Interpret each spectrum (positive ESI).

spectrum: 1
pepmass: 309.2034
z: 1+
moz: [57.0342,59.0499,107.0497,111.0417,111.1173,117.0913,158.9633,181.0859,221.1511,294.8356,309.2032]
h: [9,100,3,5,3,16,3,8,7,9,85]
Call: Tentatively 2,2,4-Trimethyl-1,3-pentadienol diisobutyrate, CC(C)C(=O)OCC(C)(C)C(OC(=O)C(C)C)C(C)C or a related isomer (C16H30O4, [M+Na]+). (p = 0.61). Eluted at 2807 s.
Chance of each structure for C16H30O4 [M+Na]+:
2,2,4-Trimethyl-1,3-pentadienol diisobutyrate, CC(C)C(=O)OCC(C)(C)C(OC(=O)C(C)C)C(C)C: 30%
none of these: 70%
Peak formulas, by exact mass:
57.0342: C3H5O+
59.0499: C3H7O+
111.0417: C4H8NaO2+
117.0913: C6H13O2+
221.1511: C12H22NaO2+ loss of C4H8O2
309.2032: precursor

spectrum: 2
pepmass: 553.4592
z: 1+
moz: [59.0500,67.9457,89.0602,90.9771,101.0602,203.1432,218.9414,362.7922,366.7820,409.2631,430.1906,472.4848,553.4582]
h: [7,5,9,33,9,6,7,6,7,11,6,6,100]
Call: Fragments with one fitting formula: 101.0602 C5H9O2+, 89.0602 C4H9O2+. Eluted at 2808 s.

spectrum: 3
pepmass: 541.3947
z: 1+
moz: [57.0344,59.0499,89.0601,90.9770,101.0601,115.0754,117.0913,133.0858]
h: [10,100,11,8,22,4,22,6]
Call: Tentatively PPG (9), CC(O)COC(C)COC(C)COC(C)COC(C)COC(C)COC(C)COC(C)COC(C)CO (C27H56O10, [M+H]+). Likely class: Organooxygen compounds. (p = 0.63). Eluted at 2809 s.
Chance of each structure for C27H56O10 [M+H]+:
PPG (9), CC(O)COC(C)COC(C)COC(C)COC(C)COC(C)COC(C)COC(C)COC(C)CO: 63%
none of these: 37%
Peak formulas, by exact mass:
57.0344: C3H5O+
59.0499: C3H7O+
89.0601: C4H9O2+
101.0601: C5H9O2+
115.0754: C6H11O2+
117.0913: C6H13O2+
133.0858: C6H13O3+

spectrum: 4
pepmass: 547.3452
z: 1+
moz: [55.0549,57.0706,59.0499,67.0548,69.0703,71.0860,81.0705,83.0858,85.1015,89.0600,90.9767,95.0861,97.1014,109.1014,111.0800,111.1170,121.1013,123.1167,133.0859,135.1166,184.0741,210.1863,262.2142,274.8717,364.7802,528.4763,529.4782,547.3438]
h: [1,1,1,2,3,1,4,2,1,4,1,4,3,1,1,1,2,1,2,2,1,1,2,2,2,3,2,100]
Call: Likely formula C26H52O10 ([M+Na]+, ion C26H52NaO10+). Another ion of the same compound would help confirm this. (p = 0.74). Eluted at 2810 s.
Peak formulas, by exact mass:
55.0549: C4H7+
57.0706: C4H9+
59.0499: C3H7O+
67.0548: C5H7+
69.0703: C5H9+
71.0860: C5H11+
81.0705: C6H9+
83.0858: C6H11+
85.1015: C6H13+
89.0600: C4H9O2+
95.0861: C7H11+
97.1014: C7H13+
109.1014: C8H13+
111.0800: C7H11O+
111.1170: C8H15+
121.1013: C9H13+
123.1167: C9H15+
133.0859: C6H13O3+
135.1166: C10H15+
184.0741: C9H12O4+•
547.3438: precursor

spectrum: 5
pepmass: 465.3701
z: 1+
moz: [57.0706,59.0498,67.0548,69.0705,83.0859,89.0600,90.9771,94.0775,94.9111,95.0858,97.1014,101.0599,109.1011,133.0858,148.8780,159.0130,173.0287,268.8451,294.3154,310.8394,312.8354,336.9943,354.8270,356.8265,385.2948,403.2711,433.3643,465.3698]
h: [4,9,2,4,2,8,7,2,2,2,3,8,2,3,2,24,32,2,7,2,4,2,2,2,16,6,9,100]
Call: Fragments with one fitting formula: 109.1011 C8H13+, 101.0599 C5H9O2+, 97.1014 C7H13+, 95.0858 C7H11+, 89.0600 C4H9O2+, 83.0859 C6H11+, 69.0705 C5H9+, 67.0548 C5H7+, 59.0498 C3H7O+. Eluted at 2810 s.

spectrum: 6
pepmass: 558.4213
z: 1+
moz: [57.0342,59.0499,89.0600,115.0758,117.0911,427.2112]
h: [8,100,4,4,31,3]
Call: Tentatively PPG (9), CC(O)COC(C)COC(C)COC(C)COC(C)COC(C)COC(C)COC(C)COC(C)CO (C27H56O10, [M+NH4]+). Likely class: Organooxygen compounds. (p = 0.58). Eluted at 2810 s.
Chance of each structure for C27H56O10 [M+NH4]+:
PPG (9), CC(O)COC(C)COC(C)COC(C)COC(C)COC(C)COC(C)COC(C)COC(C)CO: 58%
none of these: 42%
Peak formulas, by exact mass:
57.0342: C3H5O+
59.0499: C3H7O+
117.0911: C6H13O2+

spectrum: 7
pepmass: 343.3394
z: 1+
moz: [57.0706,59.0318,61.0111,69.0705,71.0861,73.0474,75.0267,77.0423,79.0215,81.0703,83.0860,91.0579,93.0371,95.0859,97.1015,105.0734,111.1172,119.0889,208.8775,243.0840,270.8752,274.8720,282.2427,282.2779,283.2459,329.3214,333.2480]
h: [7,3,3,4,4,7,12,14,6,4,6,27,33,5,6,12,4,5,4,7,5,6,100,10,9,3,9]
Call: Fragments with one fitting formula: 97.1015 C7H13+, 83.0860 C6H11+. Eluted at 2811 s.

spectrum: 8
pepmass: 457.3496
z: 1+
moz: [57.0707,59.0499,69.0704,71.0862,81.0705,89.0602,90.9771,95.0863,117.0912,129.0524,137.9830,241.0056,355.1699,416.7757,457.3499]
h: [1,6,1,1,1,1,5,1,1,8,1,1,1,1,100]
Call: Fragments with one fitting formula: 117.0912 C6H13O2+, 89.0602 C4H9O2+, 81.0705 C6H9+, 71.0862 C5H11+, 69.0704 C5H9+. Eluted at 2811 s.

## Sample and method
Organism or sample type: Bathymodiolus brooksi
Acquired on: Q Exactive
Preparation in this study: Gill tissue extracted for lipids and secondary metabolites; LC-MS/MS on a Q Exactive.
Sample metadata: material: gill tissue
Data set: Bathymodiolus comp
Tags: metabolomics
